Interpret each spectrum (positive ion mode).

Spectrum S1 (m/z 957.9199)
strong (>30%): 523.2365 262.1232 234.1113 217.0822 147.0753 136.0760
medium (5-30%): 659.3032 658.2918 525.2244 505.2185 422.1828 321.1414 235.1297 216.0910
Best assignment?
By mass alone: 147.0753 C5H11N2O3+, 136.0760 C8H10NO+. Retention time: 4.2 min.

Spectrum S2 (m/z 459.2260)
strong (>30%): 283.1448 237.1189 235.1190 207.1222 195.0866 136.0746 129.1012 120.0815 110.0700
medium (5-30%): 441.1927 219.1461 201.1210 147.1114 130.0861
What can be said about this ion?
By mass alone: 147.1114 C6H15N2O2+, 130.0861 C6H12NO2+. Retention time: 4.2 min.

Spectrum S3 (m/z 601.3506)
strong (>30%): 339.1643 230.1126 [C9H16N3O4+] 228.1380 [C15H18NO+] 214.1537 [C10H20N3O2+] 201.1228 [C9H17N2O3+] 197.1270 [C10H17N2O2+] 186.1267 [C13H16N+] 183.1129 [C9H15N2O2+] 181.0506 171.1144 136.0729 120.0805 [C8H10N+] 101.0710 [C4H9N2O+]
medium (5-30%): 211.1070 [C10H15N2O3+]
Best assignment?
Ion C27H49N6O9+, likely [M+H]+ of C27H48N6O9; structure open. A better scan would help confirm this. Retention time: 4.3 min.

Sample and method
The study covers: Homo sapiens, Rattus norvegicus
MS platform: maXis
Preparation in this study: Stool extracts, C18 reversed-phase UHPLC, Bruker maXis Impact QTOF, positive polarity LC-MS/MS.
Material: stool
Method: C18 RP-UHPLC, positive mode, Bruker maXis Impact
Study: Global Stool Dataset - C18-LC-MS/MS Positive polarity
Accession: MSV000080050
